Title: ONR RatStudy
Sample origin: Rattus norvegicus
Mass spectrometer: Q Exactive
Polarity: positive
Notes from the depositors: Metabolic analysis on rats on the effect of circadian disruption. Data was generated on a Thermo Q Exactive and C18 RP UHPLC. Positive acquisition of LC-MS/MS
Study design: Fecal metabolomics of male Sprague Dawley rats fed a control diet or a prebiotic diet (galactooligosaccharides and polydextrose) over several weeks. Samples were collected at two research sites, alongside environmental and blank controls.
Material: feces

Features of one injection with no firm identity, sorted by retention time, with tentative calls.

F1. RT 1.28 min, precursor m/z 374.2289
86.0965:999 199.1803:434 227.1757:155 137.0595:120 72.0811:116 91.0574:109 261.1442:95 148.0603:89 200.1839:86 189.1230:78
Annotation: [M+H]+ of C17H31N3O6; a weak lead is Ile-Ile-Glu, CCC(C)C(N)C(=O)NC(C(=O)NC(CCC(=O)O)C(=O)O)C(C)CC or something close to it.
Annotated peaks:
  72.0811 C4H10N+
  86.0965 C5H12N+
  137.0595 C8H9O2+
  148.0603 C5H10NO4+
  189.1230 C8H17N2O3+
  199.1803 C11H23N2O+
  227.1757 C12H23N2O2+
  261.1442 C11H21N2O5+
Structure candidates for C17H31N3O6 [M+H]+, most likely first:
  0.16 Ile-Ile-Glu, CCC(C)C(N)C(=O)NC(C(=O)NC(CCC(=O)O)C(=O)O)C(C)CC
  0.10 Leu-Leu-Glu, CC(C)CC(N)C(=O)NC(CC(C)C)C(=O)NC(CCC(=O)O)C(=O)O
  0.07 Ile-Leu-Glu, CCC(C)C(N)C(=O)NC(CC(C)C)C(=O)NC(CCC(=O)O)C(=O)O
  0.05 Leu-Ile-Glu, CCC(C)C(NC(=O)C(N)CC(C)C)C(=O)NC(CCC(=O)O)C(=O)O
  0.62 something else

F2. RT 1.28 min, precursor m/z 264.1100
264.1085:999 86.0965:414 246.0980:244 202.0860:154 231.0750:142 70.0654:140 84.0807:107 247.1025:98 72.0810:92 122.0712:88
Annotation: Ion formula probably C11H14N5O3+. A better scan would help confirm this.
Annotated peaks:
  70.0654 C4H8N+
  72.0810 C4H10N+
  84.0807 C5H10N+
  122.0712 C6H8N3+
  202.0860 C10H10N4O+•
  231.0750 C10H9N5O2+•
  246.0980 C11H12N5O2+ (loss of H2O)
  264.1085 precursor

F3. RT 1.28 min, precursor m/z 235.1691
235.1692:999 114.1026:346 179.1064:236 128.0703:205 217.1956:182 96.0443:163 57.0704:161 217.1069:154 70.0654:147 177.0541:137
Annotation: Precursor loses C4H8 to 179.1064. Fragments with one fitting formula: 70.0654 C4H8N+, 57.0704 C4H9+. Often a marker: 70.0654 (proline immonium); isomers are possible.

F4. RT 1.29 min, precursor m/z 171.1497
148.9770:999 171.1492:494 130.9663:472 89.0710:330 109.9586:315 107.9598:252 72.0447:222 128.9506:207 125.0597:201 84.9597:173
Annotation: Ion formula probably C9H19N2O+. Some main peaks are unassigned, so the spectrum may be mixed.

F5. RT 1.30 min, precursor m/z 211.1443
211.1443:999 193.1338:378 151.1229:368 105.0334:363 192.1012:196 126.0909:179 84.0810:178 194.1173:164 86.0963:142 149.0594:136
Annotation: Ion formula probably C11H19N2O2+. A better scan would help confirm this.
Annotated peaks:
  84.0810 C5H10N+
  86.0963 C5H12N+
  105.0334 C7H5O+
  126.0909 C7H12NO+ (loss of C4H7NO)
  151.1229 C9H15N2+ (loss of C2H4O2)
  193.1338 C11H17N2O+ (loss of H2O)
  194.1173 C11H16NO2+ (loss of NH3)
  211.1443 precursor

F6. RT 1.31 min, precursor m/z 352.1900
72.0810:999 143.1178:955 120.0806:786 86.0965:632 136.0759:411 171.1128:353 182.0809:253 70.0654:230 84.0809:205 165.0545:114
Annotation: Fragments with one fitting formula: 136.0759 C8H10NO+, 120.0806 C8H10N+, 86.0965 C5H12N+, 84.0809 C5H10N+, 72.0810 C4H10N+, 70.0654 C4H8N+. Often a marker: 136.0759 (tyrosine immonium), 120.0806 (phenylalanine immonium), 86.0965 (leucine or isoleucine immonium); isomers are possible. Candidate ion formulas, none certain: C14H30N3O5S+ 0.15.

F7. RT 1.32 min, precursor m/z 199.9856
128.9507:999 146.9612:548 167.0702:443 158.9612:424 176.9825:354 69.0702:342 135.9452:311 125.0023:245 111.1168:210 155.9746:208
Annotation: Reads as iron adduct ion (FeC3H9N2O3Na+).

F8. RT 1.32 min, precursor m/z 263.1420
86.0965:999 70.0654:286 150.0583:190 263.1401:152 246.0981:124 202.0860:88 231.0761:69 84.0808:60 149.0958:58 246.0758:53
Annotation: Likely Leu-met, CSCCC(NC(=O)C(N)CC(C)C)C(=O)O or a close isomer (C11H22N2O3S, [M+H]+).
Annotated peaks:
  70.0654 C4H8N+
  84.0808 C5H10N+
  86.0965 C5H12N+
  149.0958 C10H13O+
  150.0583 C5H12NO2S+
  263.1401 precursor
Structure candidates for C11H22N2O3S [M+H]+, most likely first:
  0.18 Leu-met, CSCCC(NC(=O)C(N)CC(C)C)C(=O)O
  0.10 H-Ile-Met-OH, CCC(C)C(N)C(=O)NC(CCSC)C(=O)O
  0.72 something else
